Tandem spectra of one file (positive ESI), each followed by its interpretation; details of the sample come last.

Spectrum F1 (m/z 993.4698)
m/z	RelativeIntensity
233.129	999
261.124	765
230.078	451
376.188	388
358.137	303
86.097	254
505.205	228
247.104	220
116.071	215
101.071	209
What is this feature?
Likely formula C47H64N10O14 ([M+H]+, ion C47H65N10O14+). Eluted at 2.8 min.
Fragment ions: 86.097: C5H12N+ | 101.071: C4H9N2O+ | 116.071: C5H10NO2+ | 233.129: C13H17N2O2+ | 247.104: C8H15N4O5+ | 261.124: C14H17N2O3+

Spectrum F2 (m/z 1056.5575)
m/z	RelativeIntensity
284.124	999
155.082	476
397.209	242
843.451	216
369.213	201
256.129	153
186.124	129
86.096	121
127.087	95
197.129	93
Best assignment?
Low-mass fragments fit 127.087 C6H11N2O+, 86.096 C5H12N+. Eluted at 2.8 min.

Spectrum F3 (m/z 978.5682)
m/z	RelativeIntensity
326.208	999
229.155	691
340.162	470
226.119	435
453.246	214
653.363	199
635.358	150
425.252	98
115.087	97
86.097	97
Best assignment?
Likely formula C45H75N11O13 ([M+H]+, ion C45H76N11O13+). Eluted at 2.9 min.
Fragment ions: 86.097: C5H12N+ | 115.087: C5H11N2O+ | 226.119: C10H16N3O3+ | 229.155: C11H21N2O3+

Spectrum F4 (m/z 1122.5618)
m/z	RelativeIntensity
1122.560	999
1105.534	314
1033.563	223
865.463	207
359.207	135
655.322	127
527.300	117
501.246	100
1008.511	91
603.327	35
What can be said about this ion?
Likely formula C55H77N11O13 ([M+Na]+, ion C55H77N11NaO13+). Likely class: Carboxylic acids and derivatives. This ion alone may not settle the call. Eluted at 2.9 min.
Fragment ions: 1033.563: C53H77N8O13+ | 1105.534: C55H74N10NaO13+ | 1122.560: C55H77N11NaO13+ precursor

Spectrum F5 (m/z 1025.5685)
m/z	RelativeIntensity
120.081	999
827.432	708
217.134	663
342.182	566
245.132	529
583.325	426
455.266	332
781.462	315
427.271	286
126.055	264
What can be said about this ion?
Tentative composition C50H77N10O13+. Eluted at 2.9 min.
Fragment ions: 120.081: C8H10N+ | 126.055: C6H8NO2+ | 217.134: C13H17N2O+ | 342.182: C19H24N3O3+

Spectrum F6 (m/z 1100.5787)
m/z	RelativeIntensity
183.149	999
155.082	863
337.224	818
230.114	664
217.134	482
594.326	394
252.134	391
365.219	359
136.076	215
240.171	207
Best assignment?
[M+H]+ of C55H77N11O13; a weak lead is CCC(C)C(NC(=O)C1CCCN1C(=O)CNC(=O)C1CCCN1C(=O)C(Cc1ccccc1)NC(=O)C1CCCN1C(=O)C(Cc1ccc(O)cc1)NC(=O)C(N)C(C)C)C(=O)N1CCCC1C(=O)NC(CC(N)=O)C(=O)O or something close to it. Likely class: Carboxylic acids and derivatives. Eluted at 2.9 min.
Fragment ions: 136.076: C8H10NO+ | 155.082: C7H11N2O2+ | 183.149: C10H19N2O+ | 217.134: C13H17N2O+ | 230.114: C9H16N3O4+ | 240.171: C12H22N3O2+ | 252.134: C12H18N3O3+
Chance of each structure for C55H77N11O13 [M+H]+: CCC(C)C(NC(=O)C1CCCN1C(=O)CNC(=O)C1CCCN1C(=O)C(Cc1ccccc1)NC(=O)C1CCCN1C(=O)C(Cc1ccc(O)cc1)NC(=O)C(N)C(C)C)C(=O)N1CCCC1C(=O)NC(CC(N)=O)C(=O)O 20% | something else 80%

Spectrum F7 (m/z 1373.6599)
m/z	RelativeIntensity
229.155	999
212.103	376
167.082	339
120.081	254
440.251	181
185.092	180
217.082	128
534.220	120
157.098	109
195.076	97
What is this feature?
Low-mass fragments fit 167.082 C8H11N2O2+, 157.098 C7H13N2O2+, 120.081 C8H10N+. Eluted at 2.9 min.

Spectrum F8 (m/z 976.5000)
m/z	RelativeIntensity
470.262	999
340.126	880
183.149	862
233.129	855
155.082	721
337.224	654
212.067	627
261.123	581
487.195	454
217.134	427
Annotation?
Low-mass fragments fit 155.082 C7H11N2O2+. Eluted at 2.9 min.

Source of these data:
Organism: Bacillus subtilis
Acquired on: Q Exactive
Medium: LB
Dataset: Bacilus subtilis fungus interaction II
Accession: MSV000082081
